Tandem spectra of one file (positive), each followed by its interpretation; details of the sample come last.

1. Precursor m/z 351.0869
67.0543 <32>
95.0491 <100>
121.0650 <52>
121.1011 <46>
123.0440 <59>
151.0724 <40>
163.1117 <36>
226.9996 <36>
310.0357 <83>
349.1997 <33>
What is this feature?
Fragments with one fitting formula: 121.1011 C9H13+, 121.0650 C8H9O+, 67.0543 C5H7+. RT = 1.1 min

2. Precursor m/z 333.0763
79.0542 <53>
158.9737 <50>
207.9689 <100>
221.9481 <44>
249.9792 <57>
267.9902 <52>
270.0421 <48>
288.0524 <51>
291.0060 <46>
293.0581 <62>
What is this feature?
Reads as metal adduct ion. RT = 1.1 min

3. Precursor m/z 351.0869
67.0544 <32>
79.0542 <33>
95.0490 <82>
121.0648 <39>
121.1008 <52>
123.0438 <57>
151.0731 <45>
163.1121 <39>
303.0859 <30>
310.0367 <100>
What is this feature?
Fragments with one fitting formula: 121.1008 C9H13+, 121.0648 C8H9O+, 79.0542 C6H7+, 67.0544 C5H7+. RT = 1.1 min

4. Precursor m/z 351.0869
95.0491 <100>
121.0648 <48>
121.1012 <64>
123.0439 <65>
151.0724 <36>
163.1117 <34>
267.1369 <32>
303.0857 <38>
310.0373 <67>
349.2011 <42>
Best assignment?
Fragments with one fitting formula: 121.1012 C9H13+, 121.0648 C8H9O+. RT = 1.1 min

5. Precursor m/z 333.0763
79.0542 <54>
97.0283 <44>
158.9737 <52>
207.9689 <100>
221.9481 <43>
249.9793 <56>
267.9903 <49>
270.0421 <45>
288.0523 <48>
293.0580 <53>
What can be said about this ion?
Reads as metal adduct ion. RT = 1.1 min

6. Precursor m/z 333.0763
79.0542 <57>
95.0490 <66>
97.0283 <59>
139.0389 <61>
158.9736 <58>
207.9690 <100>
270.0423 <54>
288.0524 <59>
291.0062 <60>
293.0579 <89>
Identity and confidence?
Tentative composition C20H13O5+. This spectrum alone may not be enough to confirm it. Much of the strong signal is not assigned to this ion. RT = 1.1 min

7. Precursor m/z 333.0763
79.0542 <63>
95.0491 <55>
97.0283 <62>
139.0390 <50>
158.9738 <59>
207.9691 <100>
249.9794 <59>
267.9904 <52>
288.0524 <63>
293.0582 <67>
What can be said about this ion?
Reads as metal adduct ion. RT = 1.1 min

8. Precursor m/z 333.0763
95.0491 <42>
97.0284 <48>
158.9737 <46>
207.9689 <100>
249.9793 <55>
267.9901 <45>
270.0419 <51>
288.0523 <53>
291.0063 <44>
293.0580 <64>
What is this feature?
Reads as metal adduct ion. RT = 1.1 min

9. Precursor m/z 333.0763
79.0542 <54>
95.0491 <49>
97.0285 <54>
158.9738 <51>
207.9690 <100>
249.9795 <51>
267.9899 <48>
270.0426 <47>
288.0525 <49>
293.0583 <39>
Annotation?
Reads as metal adduct ion. RT = 1.1 min

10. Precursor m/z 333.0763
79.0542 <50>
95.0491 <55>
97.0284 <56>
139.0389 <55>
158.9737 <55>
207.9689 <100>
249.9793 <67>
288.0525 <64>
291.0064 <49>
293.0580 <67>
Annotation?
Reads as metal adduct ion. RT = 1.1 min

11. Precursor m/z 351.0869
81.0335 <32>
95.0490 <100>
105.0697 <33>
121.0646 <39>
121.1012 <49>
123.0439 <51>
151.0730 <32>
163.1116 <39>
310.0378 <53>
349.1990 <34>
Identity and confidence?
Fragments with one fitting formula: 121.1012 C9H13+, 105.0697 C8H9+. RT = 1.1 min

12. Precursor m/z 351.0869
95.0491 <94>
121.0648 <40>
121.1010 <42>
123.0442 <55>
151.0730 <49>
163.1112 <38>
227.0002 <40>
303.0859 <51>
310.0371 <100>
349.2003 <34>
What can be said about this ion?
Fragments with one fitting formula: 123.0442 C7H7O2+, 121.1010 C9H13+, 121.0648 C8H9O+. RT = 1.1 min

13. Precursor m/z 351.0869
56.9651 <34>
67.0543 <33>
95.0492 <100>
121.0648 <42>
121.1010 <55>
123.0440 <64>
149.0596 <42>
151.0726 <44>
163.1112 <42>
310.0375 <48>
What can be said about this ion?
Fragments with one fitting formula: 121.1010 C9H13+, 121.0648 C8H9O+, 95.0492 C6H7O+, 67.0543 C5H7+. RT = 1.1 min

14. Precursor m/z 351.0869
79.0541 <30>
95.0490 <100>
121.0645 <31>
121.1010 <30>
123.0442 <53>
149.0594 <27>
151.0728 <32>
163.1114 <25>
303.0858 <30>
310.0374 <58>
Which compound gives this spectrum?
Fragments with one fitting formula: 123.0442 C7H7O2+, 121.1010 C9H13+, 79.0541 C6H7+. RT = 1.1 min

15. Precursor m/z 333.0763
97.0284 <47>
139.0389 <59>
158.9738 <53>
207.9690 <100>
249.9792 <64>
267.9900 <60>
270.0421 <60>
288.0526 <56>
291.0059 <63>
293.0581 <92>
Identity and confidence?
Reads as metal adduct ion. RT = 1.1 min

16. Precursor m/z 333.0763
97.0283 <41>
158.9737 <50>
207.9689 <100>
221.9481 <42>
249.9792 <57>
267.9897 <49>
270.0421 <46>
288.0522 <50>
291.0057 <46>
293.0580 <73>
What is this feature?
Reads as metal adduct ion. RT = 1.1 min

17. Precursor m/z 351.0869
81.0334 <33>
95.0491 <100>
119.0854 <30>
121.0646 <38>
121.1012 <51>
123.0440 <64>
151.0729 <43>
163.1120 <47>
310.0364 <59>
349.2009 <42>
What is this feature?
Fragments with one fitting formula: 121.1012 C9H13+, 119.0854 C9H11+. RT = 1.1 min

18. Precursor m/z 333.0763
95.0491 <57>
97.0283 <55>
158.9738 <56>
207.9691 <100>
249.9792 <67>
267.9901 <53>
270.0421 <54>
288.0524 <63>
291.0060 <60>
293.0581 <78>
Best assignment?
Reads as metal adduct ion. RT = 1.1 min

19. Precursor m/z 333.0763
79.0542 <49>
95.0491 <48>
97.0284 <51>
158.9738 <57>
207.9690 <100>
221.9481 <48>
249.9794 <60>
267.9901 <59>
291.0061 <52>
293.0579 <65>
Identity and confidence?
Reads as metal adduct ion. RT = 1.1 min

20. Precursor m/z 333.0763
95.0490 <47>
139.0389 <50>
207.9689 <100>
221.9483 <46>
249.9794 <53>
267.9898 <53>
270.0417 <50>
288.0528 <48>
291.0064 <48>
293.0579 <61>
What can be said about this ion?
Reads as metal adduct ion. RT = 1.1 min

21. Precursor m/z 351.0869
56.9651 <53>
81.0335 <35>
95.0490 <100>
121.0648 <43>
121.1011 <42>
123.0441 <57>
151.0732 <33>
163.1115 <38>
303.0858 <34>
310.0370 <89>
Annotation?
Fragments with one fitting formula: 123.0441 C7H7O2+, 121.1011 C9H13+, 121.0648 C8H9O+. RT = 1.1 min

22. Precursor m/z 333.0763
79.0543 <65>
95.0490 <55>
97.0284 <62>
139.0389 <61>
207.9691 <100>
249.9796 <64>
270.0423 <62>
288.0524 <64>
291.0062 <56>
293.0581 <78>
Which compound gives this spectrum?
Reads as metal adduct ion. RT = 1.1 min

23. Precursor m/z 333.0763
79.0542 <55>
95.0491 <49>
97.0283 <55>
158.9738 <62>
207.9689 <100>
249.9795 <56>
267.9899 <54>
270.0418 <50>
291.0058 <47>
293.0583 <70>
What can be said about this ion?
Tentative composition C20H13O5+. This spectrum alone may not be enough to confirm it. Much of the strong signal is not assigned to this ion. RT = 1.1 min

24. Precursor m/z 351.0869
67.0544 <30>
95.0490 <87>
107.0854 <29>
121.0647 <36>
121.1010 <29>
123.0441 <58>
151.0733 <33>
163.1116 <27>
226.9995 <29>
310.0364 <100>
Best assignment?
Fragments with one fitting formula: 123.0441 C7H7O2+, 121.1010 C9H13+, 107.0854 C8H11+, 67.0544 C5H7+. RT = 1.1 min

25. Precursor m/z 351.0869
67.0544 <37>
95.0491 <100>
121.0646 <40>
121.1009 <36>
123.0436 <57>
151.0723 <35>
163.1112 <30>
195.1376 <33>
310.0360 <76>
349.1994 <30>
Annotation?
Fragments with one fitting formula: 121.1009 C9H13+, 67.0544 C5H7+. RT = 1.1 min

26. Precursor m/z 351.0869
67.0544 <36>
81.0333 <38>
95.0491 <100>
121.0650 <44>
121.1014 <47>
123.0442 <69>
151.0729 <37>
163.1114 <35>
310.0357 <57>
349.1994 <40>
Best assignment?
Fragments with one fitting formula: 123.0442 C7H7O2+, 121.1014 C9H13+, 121.0650 C8H9O+, 67.0544 C5H7+. RT = 1.1 min

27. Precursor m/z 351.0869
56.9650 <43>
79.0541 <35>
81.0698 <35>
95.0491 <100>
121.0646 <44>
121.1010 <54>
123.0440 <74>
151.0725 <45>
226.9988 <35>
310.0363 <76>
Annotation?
Fragments with one fitting formula: 121.1010 C9H13+, 81.0698 C6H9+, 79.0541 C6H7+. RT = 1.1 min

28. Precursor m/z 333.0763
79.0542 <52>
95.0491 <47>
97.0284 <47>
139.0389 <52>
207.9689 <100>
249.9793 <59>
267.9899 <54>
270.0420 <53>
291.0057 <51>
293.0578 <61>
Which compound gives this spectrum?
Reads as metal adduct ion. RT = 1.1 min

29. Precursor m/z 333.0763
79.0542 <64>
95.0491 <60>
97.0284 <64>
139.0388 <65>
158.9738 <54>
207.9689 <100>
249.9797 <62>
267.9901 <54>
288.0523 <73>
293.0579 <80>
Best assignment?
Reads as metal adduct ion. RT = 1.1 min

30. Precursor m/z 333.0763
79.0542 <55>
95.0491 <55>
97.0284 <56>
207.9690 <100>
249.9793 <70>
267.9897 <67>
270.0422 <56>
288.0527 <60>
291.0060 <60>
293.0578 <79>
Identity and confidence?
Reads as metal adduct ion. RT = 1.1 min

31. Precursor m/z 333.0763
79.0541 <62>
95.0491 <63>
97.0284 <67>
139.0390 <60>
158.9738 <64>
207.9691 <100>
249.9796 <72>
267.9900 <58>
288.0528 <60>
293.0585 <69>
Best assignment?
Reads as metal adduct ion. RT = 1.1 min

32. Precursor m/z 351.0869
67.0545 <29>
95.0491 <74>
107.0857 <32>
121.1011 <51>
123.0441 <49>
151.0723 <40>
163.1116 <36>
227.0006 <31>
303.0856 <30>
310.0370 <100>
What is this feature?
Fragments with one fitting formula: 123.0441 C7H7O2+, 121.1011 C9H13+, 107.0857 C8H11+, 67.0545 C5H7+. RT = 1.1 min

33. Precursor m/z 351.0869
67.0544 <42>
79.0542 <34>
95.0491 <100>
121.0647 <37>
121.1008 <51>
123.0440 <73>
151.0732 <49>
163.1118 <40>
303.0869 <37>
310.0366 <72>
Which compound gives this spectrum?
Fragments with one fitting formula: 121.1008 C9H13+, 79.0542 C6H7+, 67.0544 C5H7+. RT = 1.1 min

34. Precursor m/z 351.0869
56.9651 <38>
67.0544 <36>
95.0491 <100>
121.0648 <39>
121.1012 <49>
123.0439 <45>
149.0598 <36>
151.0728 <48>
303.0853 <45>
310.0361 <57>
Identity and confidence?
Fragments with one fitting formula: 121.1012 C9H13+, 121.0648 C8H9O+, 67.0544 C5H7+. RT = 1.1 min

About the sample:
Instrument: Q Exactive
Run type: pooled QC
Method: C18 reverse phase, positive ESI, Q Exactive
Study: Chemical and Genetic Fungal Diversity
